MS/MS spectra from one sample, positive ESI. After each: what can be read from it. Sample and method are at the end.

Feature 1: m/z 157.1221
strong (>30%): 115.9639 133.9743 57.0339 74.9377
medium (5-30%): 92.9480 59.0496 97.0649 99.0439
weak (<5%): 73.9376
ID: Ion formula probably C9H17O2+. The call may need more than this one scan. Some main peaks are unassigned, so the spectrum may be mixed. RT 491 s.

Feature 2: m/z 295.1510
strong (>30%): 295.1512 [precursor] 237.1093 [C11H18NaO4+ (loss of C3H6O)] 123.0416 [C5H8NaO2+] 90.9765 195.0989 [C9H16NaO3+]
medium (5-30%): 179.0677 [C8H12NaO3+] 158.9643 181.0833 [C8H14NaO3+] 137.0567 [C6H10NaO2+] 238.1138 207.0985 [C10H16NaO3+ (loss of C4H8O2)] 235.1297 [C12H20NaO3+ (loss of C2H4O2)]
weak (<5%): 202.9010
ID: Likely formula C14H24O5 ([M+Na]+, ion C14H24NaO5+). RT 501 s.
Structure candidates for C14H24O5 [M+Na]+, most likely first: 10% CC(CC1COC(C)(C)O1)C1OC(C)(C)OC1C=O | 5% CC=CC1OC(C)(C)OC1C(O)C1COC(C)(C)O1 | 85% something else

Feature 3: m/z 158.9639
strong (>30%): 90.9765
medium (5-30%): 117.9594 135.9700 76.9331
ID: Likely inorganic or metal-containing ion. RT 494 s.

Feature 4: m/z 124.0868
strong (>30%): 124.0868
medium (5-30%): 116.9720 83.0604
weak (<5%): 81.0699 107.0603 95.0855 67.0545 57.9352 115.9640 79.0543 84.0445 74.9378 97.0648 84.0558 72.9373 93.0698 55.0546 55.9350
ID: Ion formula C6H10N3+; adduct and structure open. RT 497 s.

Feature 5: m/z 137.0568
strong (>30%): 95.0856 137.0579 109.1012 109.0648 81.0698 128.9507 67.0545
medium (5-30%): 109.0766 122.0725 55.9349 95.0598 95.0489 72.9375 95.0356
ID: Ion formula probably C6H10NaO2+. Possibly formed in the source. RT 506 s.

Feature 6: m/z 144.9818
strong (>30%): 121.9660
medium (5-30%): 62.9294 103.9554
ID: Likely inorganic or metal-containing ion. RT 502 s.

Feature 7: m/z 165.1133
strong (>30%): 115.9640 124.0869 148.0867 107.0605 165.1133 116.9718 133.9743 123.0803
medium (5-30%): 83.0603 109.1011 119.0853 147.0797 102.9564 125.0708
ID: Ion formula probably C8H13N4+. RT 507 s.

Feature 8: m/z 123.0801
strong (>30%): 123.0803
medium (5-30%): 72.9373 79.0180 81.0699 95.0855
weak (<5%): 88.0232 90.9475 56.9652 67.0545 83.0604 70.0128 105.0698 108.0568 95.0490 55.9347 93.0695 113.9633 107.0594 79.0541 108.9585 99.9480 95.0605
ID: Likely formula C8H10O ([M+H]+, ion C8H11O+). RT 501 s.

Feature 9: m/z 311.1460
strong (>30%): 311.1460 [precursor] 123.0414 [C5H8NaO2+] 237.1097 [C11H18NaO4+ (loss of C3H6O2)]
medium (5-30%): 193.0835 [C9H14NaO3+] 181.0837 [C8H14NaO3+] 184.8892 179.0676 [C8H12NaO3+] 137.0578 [C6H10NaO2+] 121.1010 [C9H13+] 69.0702 [C5H9+] 109.1007 [C8H13+] 121.0624 [C6H10NaO+] 83.0857 [C6H11+] 238.8542 95.0856 [C7H11+] 135.1160 [C10H15+]
ID: Likely formula C14H24O6 ([M+Na]+, ion C14H24NaO6+). RT 505 s.

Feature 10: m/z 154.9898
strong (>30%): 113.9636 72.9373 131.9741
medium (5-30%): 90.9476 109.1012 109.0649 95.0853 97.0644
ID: Likely inorganic or metal-containing ion. RT 507 s.

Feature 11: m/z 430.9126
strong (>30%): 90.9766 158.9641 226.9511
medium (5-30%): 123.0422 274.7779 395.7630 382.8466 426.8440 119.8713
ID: Likely salt cluster ion: C6H6O12Na7+. RT 512 s.

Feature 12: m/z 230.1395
strong (>30%): 230.1400 [precursor]
medium (5-30%): 148.0869 [C8H10N3+ (loss of C4H6N2)] 124.0871 [C6H10N3+]
weak (<5%): 189.1133 [C10H13N4+ (loss of C2H3N)] 93.9269 50.9157
ID: Ion formula probably C12H16N5+. RT 511 s.

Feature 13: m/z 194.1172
strong (>30%): 194.1173 [precursor] 135.0439 [C8H7O2+ (loss of C3H9N)]
medium (5-30%): 58.0656 [C3H8N+]
weak (<5%): 107.0492 [C7H7O+ (loss of C4H9NO)]
ID: Tentatively (4-carboxyphenyl)methyl-trimethylazanium, C[N+](C)(C)Cc1ccc(C(=O)O)cc1 (C11H16NO2, [M]+). RT 500 s.
Structure candidates for C11H16NO2 [M]+, most likely first: 58% (4-carboxyphenyl)methyl-trimethylazanium, C[N+](C)(C)Cc1ccc(C(=O)O)cc1 | 6% (3-carboxyphenyl)methyl-trimethylazanium, C[N+](C)(C)Cc1cccc(C(=O)O)c1 | 36% something else

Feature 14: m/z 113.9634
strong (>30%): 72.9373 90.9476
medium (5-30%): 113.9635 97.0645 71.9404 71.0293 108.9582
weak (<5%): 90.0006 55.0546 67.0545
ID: Likely iron adduct ion: FeC2H4NO+. RT 493 s.

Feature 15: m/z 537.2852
strong (>30%): 537.2845 [precursor]
medium (5-30%): 437.2683 [C29H33N4+] 449.2345
weak (<5%): 142.0411 [C10H6O+•] 301.3694 68.0834
ID: Ion formula probably C33H37N4O3+. A better scan would help confirm this. RT 495 s.

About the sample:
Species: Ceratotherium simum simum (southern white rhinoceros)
Instrument: Q Exactive
Preparation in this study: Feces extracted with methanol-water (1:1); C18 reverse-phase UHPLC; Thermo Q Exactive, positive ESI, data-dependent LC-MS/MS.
Sample metadata: material: feces; sex: female; method: C18 reverse phase, positive ESI, Q Exactive; latitude and longitude as deposited: 32.88 N, 117.23 W; extract: methanol-water (1:1); setting: zoo; health: healthy
Data set: SD Zoo - Rhino fecal samples 2019
Tags: Rhino, fecal
